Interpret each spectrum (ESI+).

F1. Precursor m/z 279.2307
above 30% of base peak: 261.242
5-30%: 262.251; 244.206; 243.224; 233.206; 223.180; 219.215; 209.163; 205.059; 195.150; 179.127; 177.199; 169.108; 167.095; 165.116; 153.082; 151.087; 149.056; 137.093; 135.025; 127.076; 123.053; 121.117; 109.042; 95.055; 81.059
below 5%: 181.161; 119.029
Ion formula probably C18H31O2+. Some main peaks are unassigned, so the spectrum may be mixed. Retention time: 905 s.

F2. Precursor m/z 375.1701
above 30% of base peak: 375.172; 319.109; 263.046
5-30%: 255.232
Precursor loses C4H8 to 319.109. Formula candidates: C21H28O4P+ 0.50. Top candidate: [M+H]+ of C21H27O4P. If C21H28O4P+: main product ions: 319.109 C17H20O4P+, 263.046 C13H12O4P+. Retention time: 906 s.

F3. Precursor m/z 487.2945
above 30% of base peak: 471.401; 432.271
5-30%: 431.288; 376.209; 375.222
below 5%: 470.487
Ion formula C29H44O4P+; adduct and structure open. This scan alone may not settle the call. Some main peaks are unassigned, so the spectrum may be mixed. Retention time: 869 s.

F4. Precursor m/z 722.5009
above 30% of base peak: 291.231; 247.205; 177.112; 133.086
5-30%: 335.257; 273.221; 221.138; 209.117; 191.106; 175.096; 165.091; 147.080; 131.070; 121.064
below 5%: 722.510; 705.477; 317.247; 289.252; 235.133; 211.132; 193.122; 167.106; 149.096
Assigned ions: 291.231 C19H31O2+, 133.086 C6H13O3+. Tentatively CCCCCCCCCc1ccc(OCCOCCOCCOCCOCCOCCOCCOCCOCCOCCOCCO)cc1 or a related isomer (C37H68O12, [M+NH4]+). Class: Phenol ethers. Retention time: 920 s.
Chance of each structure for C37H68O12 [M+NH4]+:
CCCCCCCCCc1ccc(OCCOCCOCCOCCOCCOCCOCCOCCOCCOCCOCCO)cc1 0.39
CCCCCCC(C)(C)c1ccc(OCCOCCOCCOCCOCCOCCOCCOCCOCCOCCOCCO)cc1 0.05
CCC(C)CCC(CC)c1ccc(OCCOCCOCCOCCOCCOCCOCCOCCOCCOCCOCCO)cc1 0.05
CCCCCC(C)(CC)c1ccc(OCCOCCOCCOCCOCCOCCOCCOCCOCCOCCOCCO)cc1 0.04
other 0.47

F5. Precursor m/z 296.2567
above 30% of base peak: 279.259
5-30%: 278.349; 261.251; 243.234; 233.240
Ion formula C18H34NO2+; adduct and structure open. This scan alone may not settle the call. Some main peaks are unassigned, so the spectrum may be mixed. Retention time: 895 s.

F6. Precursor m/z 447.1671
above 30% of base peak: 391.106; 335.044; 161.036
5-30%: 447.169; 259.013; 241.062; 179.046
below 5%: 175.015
Precursor loses C4H8 to 391.106. Formula candidates: C20H33O7P2+ 0.41; C25H29NaO4P+ 0.11. Retention time: 919 s.

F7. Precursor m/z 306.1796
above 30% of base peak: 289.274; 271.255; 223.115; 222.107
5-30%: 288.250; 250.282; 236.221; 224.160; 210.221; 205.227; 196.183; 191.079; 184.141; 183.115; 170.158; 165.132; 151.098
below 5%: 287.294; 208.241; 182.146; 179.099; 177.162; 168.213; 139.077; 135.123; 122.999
Ion formula probably C16H24N3O3+. This scan alone may not settle the call. Some main peaks are unassigned, so the spectrum may be mixed. Retention time: 877 s.

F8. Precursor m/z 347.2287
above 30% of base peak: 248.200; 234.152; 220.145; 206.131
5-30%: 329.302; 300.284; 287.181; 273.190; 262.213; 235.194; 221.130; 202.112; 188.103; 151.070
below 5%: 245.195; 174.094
Ion formula probably C18H32N2NaO3+. Another ion of the same compound would help confirm this. Retention time: 900 s.

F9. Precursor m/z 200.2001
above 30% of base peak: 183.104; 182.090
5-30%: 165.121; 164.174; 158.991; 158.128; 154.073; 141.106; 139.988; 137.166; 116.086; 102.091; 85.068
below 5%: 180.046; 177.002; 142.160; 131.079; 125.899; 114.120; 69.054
Ion formula probably C12H26NO+. Some main peaks are unassigned, so the spectrum may be mixed. Retention time: 904 s.

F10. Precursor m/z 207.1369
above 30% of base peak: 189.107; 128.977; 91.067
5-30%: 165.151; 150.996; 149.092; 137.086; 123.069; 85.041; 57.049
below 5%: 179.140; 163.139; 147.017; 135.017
Ion formula C13H19O2+; adduct and structure open. This scan alone may not settle the call. Some main peaks are unassigned, so the spectrum may be mixed. Retention time: 898 s.

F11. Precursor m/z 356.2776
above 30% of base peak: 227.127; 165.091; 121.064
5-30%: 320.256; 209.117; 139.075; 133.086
Fragments: 227.127 C12H19O4+, 165.091 C10H13O2+, 139.075 C8H11O2+, 121.064 C8H9O+. Tentatively CC(C)(C)CC(C)(C)c1ccc(OCCOCCOCCO)cc1 (C20H34O4, [M+NH4]+). Class: Benzene and substituted derivatives. Retention time: 887 s.
Chance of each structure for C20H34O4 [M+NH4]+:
CC(C)(C)CC(C)(C)c1ccc(OCCOCCOCCO)cc1 0.65
CCCCCC(C)(C)c1ccc(OCCOCCOCCO)cc1 0.06
other 0.29

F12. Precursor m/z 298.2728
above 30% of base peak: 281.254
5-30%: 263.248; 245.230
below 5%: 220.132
Ion formula probably C18H36NO2+. This scan alone may not settle the call. Some main peaks are unassigned, so the spectrum may be mixed. Retention time: 902 s.

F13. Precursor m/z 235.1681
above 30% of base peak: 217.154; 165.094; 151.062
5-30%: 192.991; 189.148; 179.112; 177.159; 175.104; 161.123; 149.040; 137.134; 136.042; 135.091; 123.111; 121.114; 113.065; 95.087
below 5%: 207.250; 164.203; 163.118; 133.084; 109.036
Ion formula C15H23O2+; adduct and structure open. Some main peaks are unassigned, so the spectrum may be mixed. Retention time: 896 s.

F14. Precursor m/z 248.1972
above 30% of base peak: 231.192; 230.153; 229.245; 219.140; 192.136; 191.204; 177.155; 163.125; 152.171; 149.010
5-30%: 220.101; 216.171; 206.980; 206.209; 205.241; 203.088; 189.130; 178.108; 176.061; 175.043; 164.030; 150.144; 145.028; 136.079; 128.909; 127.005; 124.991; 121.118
Precursor loses CH4O to 216.171, C4H8 to 192.136. Ion formula probably C14H27NNaO+. Another ion of the same compound would help confirm this. Some main peaks are unassigned, so the spectrum may be mixed. Retention time: 872 s.

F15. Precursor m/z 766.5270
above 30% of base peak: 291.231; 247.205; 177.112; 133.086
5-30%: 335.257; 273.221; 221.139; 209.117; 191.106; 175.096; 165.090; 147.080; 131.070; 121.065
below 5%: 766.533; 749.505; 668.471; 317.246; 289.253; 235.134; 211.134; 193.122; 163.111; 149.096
Peaks explained: 291.231 C19H31O2+, 133.086 C6H13O3+. Tentatively CCCCCCCCCc1ccc(OCCOCCOCCOCCOCCOCCOCCOCCOCCOCCOCCOCCO)cc1 or a related isomer (C39H72O13, [M+NH4]+). Class: Phenol ethers. Retention time: 913 s.
Chance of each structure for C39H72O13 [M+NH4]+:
CCCCCCCCCc1ccc(OCCOCCOCCOCCOCCOCCOCCOCCOCCOCCOCCOCCO)cc1 0.36
CCC(C)CCC(CC)c1ccc(OCCOCCOCCOCCOCCOCCOCCOCCOCCOCCOCCOCCO)cc1 0.04
CCCCCCC(C)(C)c1ccc(OCCOCCOCCOCCOCCOCCOCCOCCOCCOCCOCCOCCO)cc1 0.03
other 0.57

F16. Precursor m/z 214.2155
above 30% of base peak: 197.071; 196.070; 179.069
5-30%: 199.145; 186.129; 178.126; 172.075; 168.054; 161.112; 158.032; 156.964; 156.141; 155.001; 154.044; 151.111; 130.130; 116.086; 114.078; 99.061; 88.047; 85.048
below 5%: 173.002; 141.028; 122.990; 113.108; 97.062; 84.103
Ion formula probably C13H28NO+. Some main peaks are unassigned, so the spectrum may be mixed. Retention time: 892 s.

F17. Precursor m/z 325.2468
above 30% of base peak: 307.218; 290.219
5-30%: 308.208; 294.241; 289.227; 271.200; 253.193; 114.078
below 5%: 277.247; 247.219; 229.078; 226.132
Precursor loses 2 H2O to 289.227. Ion formula probably C18H33N2O3+. Some main peaks are unassigned, so the spectrum may be mixed. Retention time: 899 s.

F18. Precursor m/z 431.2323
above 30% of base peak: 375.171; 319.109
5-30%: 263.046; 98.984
Precursor loses C4H8 to 375.171. Formula candidates: C25H36O4P+ 0.41. Retention time: 917 s.

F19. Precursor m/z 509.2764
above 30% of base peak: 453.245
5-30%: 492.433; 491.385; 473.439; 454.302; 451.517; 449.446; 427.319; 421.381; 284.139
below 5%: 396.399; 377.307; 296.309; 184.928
Ion formula C29H43NaO4P+; adduct and structure open. Another ion of the same compound would help confirm this. Retention time: 885 s.

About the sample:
Sample origin: Homo sapiens
Instrument: LTQ Orbitrap Velos
Material: Calu-3 2B4 cells
Time: 18 hours
Method: lipidomics, positive mode
Treatment: MERS-CoV delta35 mutant infection
Title: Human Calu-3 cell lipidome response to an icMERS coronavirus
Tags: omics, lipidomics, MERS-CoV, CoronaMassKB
